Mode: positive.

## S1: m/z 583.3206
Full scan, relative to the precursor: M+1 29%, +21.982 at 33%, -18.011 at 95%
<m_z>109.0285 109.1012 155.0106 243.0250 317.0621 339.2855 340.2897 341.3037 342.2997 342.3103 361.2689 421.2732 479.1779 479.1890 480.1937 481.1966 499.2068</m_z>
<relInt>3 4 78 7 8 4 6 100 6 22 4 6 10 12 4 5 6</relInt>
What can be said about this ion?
Best ion formula, uncertain: C27H52O11P+. This ion alone may not settle the call. Eluted at 946 s. Energy setting: 15.

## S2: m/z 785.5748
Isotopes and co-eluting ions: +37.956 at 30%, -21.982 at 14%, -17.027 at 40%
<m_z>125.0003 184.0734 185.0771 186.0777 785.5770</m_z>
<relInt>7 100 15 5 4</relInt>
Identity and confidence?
Best ion formula, uncertain: C43H82N2O8P+. This ion alone may not settle the call. Eluted at 916 s. Energy setting: 15.
Peak formulas, by exact mass: 785.5770 C43H82N2O8P+ precursor; 184.0734 C5H15NO4P+; 125.0003 C2H6O4P+

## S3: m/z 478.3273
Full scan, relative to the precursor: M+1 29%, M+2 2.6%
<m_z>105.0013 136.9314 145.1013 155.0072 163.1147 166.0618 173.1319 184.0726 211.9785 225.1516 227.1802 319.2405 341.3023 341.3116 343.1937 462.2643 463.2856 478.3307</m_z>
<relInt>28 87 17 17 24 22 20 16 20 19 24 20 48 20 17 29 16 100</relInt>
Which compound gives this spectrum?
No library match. No confident formula. By mass alone: 173.1319 C13H17+, 145.1013 C11H13+. Eluted at 947 s. Energy setting: 15.

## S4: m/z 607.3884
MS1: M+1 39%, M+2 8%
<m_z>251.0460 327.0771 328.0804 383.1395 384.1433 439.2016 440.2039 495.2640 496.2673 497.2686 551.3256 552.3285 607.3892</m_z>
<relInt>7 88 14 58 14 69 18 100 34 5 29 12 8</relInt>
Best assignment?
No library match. Formula candidates: C40H51N2O3+ (62% of fragment height). Eluted at 898 s. Energy setting: 15.

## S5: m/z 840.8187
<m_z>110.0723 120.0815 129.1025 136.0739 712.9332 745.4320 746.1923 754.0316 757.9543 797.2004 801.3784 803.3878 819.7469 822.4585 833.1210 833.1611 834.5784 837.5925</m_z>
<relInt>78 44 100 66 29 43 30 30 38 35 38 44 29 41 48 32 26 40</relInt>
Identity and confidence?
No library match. No confident formula. By mass alone: 129.1025 C6H13N2O+, 120.0815 C8H10N+. Often a marker: 120.0815 (phenylalanine immonium); isomers are possible. The spectrum may be mixed. Eluted at 964 s. Energy setting: 15.

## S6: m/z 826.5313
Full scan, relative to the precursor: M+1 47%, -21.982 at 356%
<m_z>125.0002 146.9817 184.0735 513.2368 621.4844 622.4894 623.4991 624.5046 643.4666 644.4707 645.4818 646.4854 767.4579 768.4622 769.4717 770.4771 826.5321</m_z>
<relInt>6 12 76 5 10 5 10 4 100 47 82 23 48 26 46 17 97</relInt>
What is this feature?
Likely formula C46H78NO8P ([M+Na]+, ion C46H78NNaO8P+). This scan alone may not settle the call. Eluted at 876 s. Energy setting: 15.
Peak formulas, by exact mass: 826.5321 C46H78NNaO8P+ precursor; 768.4622 C42H68NNaO8P+; 513.2368 C27H39NaO6P+; 146.9817 C2H5NaO4P+

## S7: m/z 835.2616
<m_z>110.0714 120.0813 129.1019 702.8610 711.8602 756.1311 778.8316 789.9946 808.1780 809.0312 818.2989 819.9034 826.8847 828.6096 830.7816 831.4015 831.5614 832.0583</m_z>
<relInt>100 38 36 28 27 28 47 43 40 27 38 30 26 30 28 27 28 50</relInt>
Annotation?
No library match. No confident formula. By mass alone: 120.0813 C8H10N+, 110.0714 C5H8N3+. Often a marker: 120.0813 (phenylalanine immonium), 110.0714 (histidine immonium); isomers are possible. The spectrum may be mixed. Eluted at 962 s. Energy setting: 15.

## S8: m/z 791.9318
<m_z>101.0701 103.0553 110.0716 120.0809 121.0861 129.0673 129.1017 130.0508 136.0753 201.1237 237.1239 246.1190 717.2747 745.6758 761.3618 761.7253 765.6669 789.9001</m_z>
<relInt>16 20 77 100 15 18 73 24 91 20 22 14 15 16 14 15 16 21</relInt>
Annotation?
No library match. No confident formula. By mass alone: 130.0508 C5H8NO3+, 120.0809 C8H10N+. Often a marker: 120.0809 (phenylalanine immonium); isomers are possible. The spectrum may be mixed. Eluted at 955 s. Energy setting: 15.

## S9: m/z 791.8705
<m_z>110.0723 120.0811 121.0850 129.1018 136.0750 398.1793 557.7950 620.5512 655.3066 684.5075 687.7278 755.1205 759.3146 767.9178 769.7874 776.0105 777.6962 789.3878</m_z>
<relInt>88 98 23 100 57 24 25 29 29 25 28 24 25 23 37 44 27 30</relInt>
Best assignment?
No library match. No confident formula. By mass alone: 120.0811 C8H10N+. Often a marker: 120.0811 (phenylalanine immonium); isomers are possible. The spectrum may be mixed. Eluted at 963 s. Energy setting: 15.

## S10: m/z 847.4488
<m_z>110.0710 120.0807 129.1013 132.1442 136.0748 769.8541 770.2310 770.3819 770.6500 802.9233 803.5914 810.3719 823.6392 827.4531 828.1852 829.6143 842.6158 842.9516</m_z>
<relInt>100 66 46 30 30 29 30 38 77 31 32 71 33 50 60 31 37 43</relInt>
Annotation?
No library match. No confident formula. By mass alone: 120.0807 C8H10N+, 110.0710 C5H8N3+. Often a marker: 120.0807 (phenylalanine immonium), 110.0710 (histidine immonium); isomers are possible. The spectrum may be mixed. Eluted at 961 s. Energy setting: 15.

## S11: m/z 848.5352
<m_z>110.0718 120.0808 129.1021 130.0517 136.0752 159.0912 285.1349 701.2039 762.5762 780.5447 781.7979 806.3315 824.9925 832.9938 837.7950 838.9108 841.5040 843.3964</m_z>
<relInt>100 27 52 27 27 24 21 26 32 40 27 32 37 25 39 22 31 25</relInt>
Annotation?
Best ion formula, uncertain: C45H80NNaO10P+. This ion alone may not settle the call. Some main peaks are unassigned, so the spectrum may be mixed. The spectrum may be mixed. Eluted at 950 s. Energy setting: 15.

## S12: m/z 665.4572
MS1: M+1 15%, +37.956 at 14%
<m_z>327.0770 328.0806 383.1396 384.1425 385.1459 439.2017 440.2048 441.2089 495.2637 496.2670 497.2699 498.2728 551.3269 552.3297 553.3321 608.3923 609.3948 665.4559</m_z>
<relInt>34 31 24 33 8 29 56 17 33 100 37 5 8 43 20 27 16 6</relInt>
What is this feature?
Ion formula C42H64O4P+; adduct and structure open. What was isolated is the M+2 isotope of that ion. Eluted at 898 s. Energy setting: 15.

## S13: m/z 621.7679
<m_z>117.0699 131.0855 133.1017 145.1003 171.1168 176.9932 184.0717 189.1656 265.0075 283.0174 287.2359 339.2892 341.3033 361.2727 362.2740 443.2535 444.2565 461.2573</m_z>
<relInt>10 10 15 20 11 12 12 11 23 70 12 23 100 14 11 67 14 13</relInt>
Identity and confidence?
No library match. No confident formula. By mass alone: 171.1168 C13H15+, 133.1017 C10H13+, 131.0855 C10H11+, 117.0699 C9H9+. The spectrum may be mixed. Eluted at 913 s. Energy setting: 15.

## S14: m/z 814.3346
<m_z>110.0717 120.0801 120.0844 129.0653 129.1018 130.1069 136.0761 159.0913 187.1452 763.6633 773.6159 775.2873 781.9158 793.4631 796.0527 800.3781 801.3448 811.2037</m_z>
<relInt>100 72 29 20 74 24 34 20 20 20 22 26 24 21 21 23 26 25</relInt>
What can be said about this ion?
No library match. No confident formula. By mass alone: 159.0913 C10H11N2+, 136.0761 C8H10NO+, 129.0653 C5H9N2O2+. Often a marker: 159.0913 (tryptophan immonium), 136.0761 (tyrosine immonium); isomers are possible. The spectrum may be mixed. Eluted at 954 s. Energy setting: 15.

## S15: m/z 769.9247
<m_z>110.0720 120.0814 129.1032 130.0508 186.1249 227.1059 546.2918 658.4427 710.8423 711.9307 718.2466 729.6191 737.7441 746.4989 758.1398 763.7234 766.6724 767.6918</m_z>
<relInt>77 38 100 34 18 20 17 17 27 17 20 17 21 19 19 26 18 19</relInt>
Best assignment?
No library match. No confident formula. By mass alone: 130.0508 C5H8NO3+, 129.1032 C6H13N2O+, 120.0814 C8H10N+. Often a marker: 120.0814 (phenylalanine immonium); isomers are possible. The spectrum may be mixed. Eluted at 959 s. Energy setting: 15.

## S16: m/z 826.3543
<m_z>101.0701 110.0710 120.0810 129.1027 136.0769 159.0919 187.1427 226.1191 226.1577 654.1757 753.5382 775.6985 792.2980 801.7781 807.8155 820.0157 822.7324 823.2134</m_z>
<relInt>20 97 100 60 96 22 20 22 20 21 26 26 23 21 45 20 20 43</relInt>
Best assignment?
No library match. No confident formula. By mass alone: 159.0919 C10H11N2+, 129.1027 C6H13N2O+, 120.0810 C8H10N+, 110.0710 C5H8N3+. Often a marker: 159.0919 (tryptophan immonium), 120.0810 (phenylalanine immonium), 110.0710 (histidine immonium); isomers are possible. The spectrum may be mixed. Eluted at 959 s. Energy setting: 15.

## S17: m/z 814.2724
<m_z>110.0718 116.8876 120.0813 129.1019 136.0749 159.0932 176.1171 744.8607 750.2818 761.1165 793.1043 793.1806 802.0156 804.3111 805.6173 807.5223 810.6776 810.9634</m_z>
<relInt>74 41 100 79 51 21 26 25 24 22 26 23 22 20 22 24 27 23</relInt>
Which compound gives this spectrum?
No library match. No confident formula. By mass alone: 120.0813 C8H10N+. Often a marker: 120.0813 (phenylalanine immonium); isomers are possible. The spectrum may be mixed. Eluted at 958 s. Energy setting: 15.

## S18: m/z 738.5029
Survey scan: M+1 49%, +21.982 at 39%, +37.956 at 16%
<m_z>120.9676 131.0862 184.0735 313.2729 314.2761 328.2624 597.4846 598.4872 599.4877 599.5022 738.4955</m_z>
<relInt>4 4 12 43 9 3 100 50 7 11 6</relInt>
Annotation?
Ion formula C41H73NO8P+; adduct and structure open. Eluted at 908 s. Energy setting: 15.
Peak formulas, by exact mass: 599.5022 C39H67O4+; 313.2729 C19H37O3+; 184.0735 C5H15NO4P+; 131.0862 C10H11+

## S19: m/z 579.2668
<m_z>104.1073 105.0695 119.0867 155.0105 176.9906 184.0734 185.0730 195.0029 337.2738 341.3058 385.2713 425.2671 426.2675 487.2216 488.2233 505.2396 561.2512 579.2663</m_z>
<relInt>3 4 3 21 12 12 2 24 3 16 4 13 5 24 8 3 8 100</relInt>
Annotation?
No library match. No confident formula. By mass alone: 105.0695 C8H9+, 104.1073 C5H14NO+. The spectrum may be mixed. Eluted at 877 s. Energy setting: 15.

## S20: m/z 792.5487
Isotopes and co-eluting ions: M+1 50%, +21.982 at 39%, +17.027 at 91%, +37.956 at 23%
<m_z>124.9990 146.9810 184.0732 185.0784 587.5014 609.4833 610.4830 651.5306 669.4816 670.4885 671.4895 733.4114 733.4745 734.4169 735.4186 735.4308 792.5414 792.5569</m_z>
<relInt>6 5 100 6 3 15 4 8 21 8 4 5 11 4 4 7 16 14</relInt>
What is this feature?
Best ion formula, uncertain: C45H79NO8P+. This scan alone may not settle the call. Eluted at 878 s. Energy setting: 15.
Peak formulas, by exact mass: 792.5569 C45H79NO8P+ precursor; 184.0732 C5H15NO4P+

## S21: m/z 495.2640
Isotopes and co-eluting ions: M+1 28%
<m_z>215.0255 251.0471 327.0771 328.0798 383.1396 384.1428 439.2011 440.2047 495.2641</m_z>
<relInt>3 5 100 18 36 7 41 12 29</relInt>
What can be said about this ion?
[M+H]+ of C30H39O4P; best candidate, uncertain: tris(4-tert-butylphenyl) phosphate, CC(C)(C)c1ccc(OP(=O)(Oc2ccc(C(C)(C)C)cc2)Oc2ccc(C(C)(C)C)cc2)cc1. Eluted at 903 s. Energy setting: 15.
Ranked candidates for C30H39O4P [M+H]+: tris(4-tert-butylphenyl) phosphate, CC(C)(C)c1ccc(OP(=O)(Oc2ccc(C(C)(C)C)cc2)Oc2ccc(C(C)(C)C)cc2)cc1: 51%; Tris(tert-butylphenyl) phosphate, CC(C)(C)c1ccccc1OP(=O)(Oc1ccccc1C(C)(C)C)Oc1ccccc1C(C)(C)C: 9%; tris[4-(2-methylpropyl)phenyl] phosphate, CC(C)Cc1ccc(OP(=O)(Oc2ccc(CC(C)C)cc2)Oc2ccc(CC(C)C)cc2)cc1: 6%; other: 34%
Peak formulas, by exact mass: 495.2641 C30H40O4P+ precursor; 383.1396 C22H24O4P+; 327.0771 C18H16O4P+; 251.0471 C12H12O4P+

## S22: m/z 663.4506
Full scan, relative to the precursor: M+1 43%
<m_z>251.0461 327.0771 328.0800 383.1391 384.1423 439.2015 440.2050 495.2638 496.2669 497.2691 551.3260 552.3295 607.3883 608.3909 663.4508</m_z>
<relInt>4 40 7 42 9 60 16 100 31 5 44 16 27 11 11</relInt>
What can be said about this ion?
Ion formula C42H64O4P+; adduct and structure open. This scan alone may not settle the call. Eluted at 895 s. Energy setting: 15.

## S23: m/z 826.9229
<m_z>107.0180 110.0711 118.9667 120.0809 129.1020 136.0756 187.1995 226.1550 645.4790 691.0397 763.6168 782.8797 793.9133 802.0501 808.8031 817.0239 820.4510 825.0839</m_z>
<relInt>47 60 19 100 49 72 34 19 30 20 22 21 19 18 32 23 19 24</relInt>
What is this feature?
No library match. No confident formula. By mass alone: 120.0809 C8H10N+, 110.0711 C5H8N3+. Often a marker: 120.0809 (phenylalanine immonium), 110.0711 (histidine immonium); isomers are possible. The spectrum may be mixed. Eluted at 953 s. Energy setting: 15.

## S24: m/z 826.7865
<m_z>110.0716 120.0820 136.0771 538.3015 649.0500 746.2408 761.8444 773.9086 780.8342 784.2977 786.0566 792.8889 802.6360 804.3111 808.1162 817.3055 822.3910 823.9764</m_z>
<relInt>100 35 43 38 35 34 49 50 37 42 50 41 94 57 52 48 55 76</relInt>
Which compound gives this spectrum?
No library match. No confident formula. The spectrum may be mixed. Eluted at 966 s. Energy setting: 15.

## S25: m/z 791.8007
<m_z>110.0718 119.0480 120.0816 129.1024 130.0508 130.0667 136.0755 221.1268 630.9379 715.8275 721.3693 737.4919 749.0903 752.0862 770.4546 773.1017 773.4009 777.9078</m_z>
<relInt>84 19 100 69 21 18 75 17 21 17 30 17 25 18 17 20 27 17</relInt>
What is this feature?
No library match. No confident formula. By mass alone: 130.0508 C5H8NO3+, 129.1024 C6H13N2O+, 120.0816 C8H10N+. Often a marker: 120.0816 (phenylalanine immonium); isomers are possible. The spectrum may be mixed. Eluted at 957 s. Energy setting: 15.

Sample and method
MS platform: Waters SYNAPT G2-S
